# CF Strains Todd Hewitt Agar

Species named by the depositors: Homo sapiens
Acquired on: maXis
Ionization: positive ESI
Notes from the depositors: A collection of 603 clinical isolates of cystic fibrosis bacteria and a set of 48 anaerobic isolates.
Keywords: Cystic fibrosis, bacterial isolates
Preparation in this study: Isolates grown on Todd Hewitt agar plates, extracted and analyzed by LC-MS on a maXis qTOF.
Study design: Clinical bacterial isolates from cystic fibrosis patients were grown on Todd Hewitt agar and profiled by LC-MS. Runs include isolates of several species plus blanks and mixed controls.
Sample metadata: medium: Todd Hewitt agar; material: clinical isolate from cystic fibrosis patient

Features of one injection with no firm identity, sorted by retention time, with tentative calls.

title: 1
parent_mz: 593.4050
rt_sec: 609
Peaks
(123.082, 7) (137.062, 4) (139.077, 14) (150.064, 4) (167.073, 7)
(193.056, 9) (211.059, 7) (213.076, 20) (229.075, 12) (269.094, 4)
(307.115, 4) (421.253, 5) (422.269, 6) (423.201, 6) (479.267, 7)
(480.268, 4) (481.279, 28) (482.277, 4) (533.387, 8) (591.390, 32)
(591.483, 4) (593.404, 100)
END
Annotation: Best ion formula, uncertain: C32H58NaO8+. This scan alone may not settle the call.

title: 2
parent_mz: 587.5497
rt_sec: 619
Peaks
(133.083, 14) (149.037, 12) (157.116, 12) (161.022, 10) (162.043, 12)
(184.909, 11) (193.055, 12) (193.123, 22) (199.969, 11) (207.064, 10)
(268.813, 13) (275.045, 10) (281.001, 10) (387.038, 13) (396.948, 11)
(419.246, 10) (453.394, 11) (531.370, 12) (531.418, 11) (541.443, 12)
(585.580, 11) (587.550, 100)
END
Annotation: Best ion formula, uncertain: C36H72N2NaO2+. Another ion of the same compound would help confirm this.

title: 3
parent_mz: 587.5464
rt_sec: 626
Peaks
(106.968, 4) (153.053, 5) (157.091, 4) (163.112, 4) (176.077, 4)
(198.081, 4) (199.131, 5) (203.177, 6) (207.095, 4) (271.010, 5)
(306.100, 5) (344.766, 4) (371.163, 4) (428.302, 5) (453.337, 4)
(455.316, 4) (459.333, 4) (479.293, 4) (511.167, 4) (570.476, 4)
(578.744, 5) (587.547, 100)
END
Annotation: Best ion formula, uncertain: C36H72N2NaO2+. Another ion of the same compound would help confirm this.

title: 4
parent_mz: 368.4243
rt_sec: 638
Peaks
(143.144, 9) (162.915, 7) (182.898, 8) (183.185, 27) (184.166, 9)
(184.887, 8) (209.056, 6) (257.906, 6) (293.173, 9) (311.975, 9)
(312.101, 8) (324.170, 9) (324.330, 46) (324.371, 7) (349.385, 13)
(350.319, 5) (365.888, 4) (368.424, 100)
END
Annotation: Best ion formula, uncertain: C25H54N+. This scan alone may not settle the call.

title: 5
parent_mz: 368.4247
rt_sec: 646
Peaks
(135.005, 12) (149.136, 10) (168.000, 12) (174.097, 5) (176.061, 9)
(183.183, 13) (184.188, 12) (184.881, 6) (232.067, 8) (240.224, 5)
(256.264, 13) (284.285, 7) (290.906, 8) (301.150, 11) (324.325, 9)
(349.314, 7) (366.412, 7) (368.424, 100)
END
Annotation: Best ion formula, uncertain: C25H54N+. This scan alone may not settle the call.

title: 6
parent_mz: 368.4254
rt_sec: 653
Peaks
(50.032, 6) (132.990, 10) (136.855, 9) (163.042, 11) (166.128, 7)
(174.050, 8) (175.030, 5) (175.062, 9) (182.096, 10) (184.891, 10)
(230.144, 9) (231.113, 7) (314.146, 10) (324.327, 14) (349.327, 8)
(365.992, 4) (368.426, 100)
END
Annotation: Best ion formula, uncertain: C25H54N+. This scan alone may not settle the call.

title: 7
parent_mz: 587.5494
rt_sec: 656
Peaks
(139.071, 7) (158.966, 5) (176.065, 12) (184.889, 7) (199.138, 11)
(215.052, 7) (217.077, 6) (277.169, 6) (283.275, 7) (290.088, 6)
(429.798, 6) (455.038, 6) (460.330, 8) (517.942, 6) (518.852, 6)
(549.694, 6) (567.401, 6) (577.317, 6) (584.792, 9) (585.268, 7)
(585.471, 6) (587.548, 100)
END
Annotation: Best ion formula, uncertain: C36H72N2NaO2+. Another ion of the same compound would help confirm this.

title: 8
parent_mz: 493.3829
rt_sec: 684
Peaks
(148.041, 8) (158.016, 8) (158.966, 7) (163.145, 6) (163.999, 8)
(166.947, 7) (176.064, 7) (184.903, 9) (200.953, 7) (222.068, 8)
(226.941, 8) (269.134, 29)(C12H22NaO5+) (270.136, 8) (354.979, 7) (381.260, 100)(C20H38NaO5+)
(382.268, 13) (383.263, 12) (386.266, 10) (418.857, 11) (429.304, 7)
(438.185, 7) (493.385, 88)(precursor)
END
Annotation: Ion C28H54NaO5+, likely [M+Na]+ of C28H54O5; structure open. This scan alone may not settle the call. Estimated probability 0.72.
Chance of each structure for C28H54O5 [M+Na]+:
- 2-ethylhexyl 6-[6-(2-ethylhexoxy)-6-oxohexoxy]hexanoate, CCCCC(CC)COC(=O)CCCCCOCCCCCC(=O)OCC(CC)CCCC, p=0.15
- other, p=0.85

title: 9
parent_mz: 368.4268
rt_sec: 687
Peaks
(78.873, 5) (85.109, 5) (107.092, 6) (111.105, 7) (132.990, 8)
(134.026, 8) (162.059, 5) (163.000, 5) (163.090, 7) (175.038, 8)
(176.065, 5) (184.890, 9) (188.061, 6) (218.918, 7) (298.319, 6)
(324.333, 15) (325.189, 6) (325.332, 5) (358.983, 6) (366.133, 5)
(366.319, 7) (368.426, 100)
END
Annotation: Best ion formula, uncertain: C25H54N+. This scan alone may not settle the call.

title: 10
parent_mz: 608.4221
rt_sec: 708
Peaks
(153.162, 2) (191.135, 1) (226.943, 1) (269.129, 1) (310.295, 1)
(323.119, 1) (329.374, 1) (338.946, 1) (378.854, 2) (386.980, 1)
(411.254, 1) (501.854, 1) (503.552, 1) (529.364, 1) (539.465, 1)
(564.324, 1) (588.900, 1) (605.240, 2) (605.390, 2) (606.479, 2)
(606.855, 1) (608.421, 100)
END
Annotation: Best ion formula, uncertain: C36H60NNaO3P+. Another ion of the same compound would help confirm this.

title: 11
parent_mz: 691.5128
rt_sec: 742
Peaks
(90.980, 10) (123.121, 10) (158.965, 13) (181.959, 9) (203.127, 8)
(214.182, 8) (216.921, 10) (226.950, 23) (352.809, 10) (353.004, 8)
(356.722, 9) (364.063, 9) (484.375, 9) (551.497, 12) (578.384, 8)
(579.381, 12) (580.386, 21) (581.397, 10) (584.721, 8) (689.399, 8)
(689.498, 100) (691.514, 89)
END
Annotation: Best ion formula, uncertain: C39H72NaO8+. Another ion of the same compound would help confirm this.

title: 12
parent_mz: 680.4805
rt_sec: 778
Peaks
(200.952, 7) (226.957, 10) (439.168, 7) (439.205, 18)(C26H32O4P+) (495.267, 55)(C30H40O4P+)
(496.269, 30) (521.512, 6) (551.327, 68)(C34H48O4P+) (552.333, 68) (553.330, 19)
(607.392, 100)(C38H56O4P+ (C4H11N lost)) (607.467, 6) (608.004, 6) (608.397, 42) (609.402, 12)
(645.420, 6) (663.453, 48)(C42H64O4P+ (NH3 lost)) (663.518, 8) (664.455, 23) (665.457, 6)
(677.408, 19) (678.403, 10)
END
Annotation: Likely Tris(2,4-di-tert-butylphenyl)phosphate, CC(C)(C)c1ccc(OP(=O)(Oc2ccc(C(C)(C)C)cc2C(C)(C)C)Oc2ccc(C(C)(C)C)cc2C(C)(C)C)c(C(C)(C)C)c1 or a close isomer (C42H63O4P, [M+NH4]+). Estimated probability 0.83.
Chance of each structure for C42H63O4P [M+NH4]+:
- Tris(2,4-di-tert-butylphenyl)phosphate, CC(C)(C)c1ccc(OP(=O)(Oc2ccc(C(C)(C)C)cc2C(C)(C)C)Oc2ccc(C(C)(C)C)cc2C(C)(C)C)c(C(C)(C)C)c1, p=0.39
- other, p=0.61

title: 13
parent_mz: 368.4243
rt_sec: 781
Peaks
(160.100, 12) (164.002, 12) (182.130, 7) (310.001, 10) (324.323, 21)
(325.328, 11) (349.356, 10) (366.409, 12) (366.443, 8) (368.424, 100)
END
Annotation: Best ion formula, uncertain: C25H54N+.

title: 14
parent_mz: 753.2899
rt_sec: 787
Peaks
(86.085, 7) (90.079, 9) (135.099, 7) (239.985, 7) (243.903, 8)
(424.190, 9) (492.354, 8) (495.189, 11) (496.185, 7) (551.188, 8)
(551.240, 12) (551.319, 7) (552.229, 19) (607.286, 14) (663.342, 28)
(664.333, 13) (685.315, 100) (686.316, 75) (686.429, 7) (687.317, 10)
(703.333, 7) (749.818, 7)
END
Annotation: Tentative formulas, best first: C39H50ClN4O5S2+ (score 0.09, explains 90%). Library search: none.
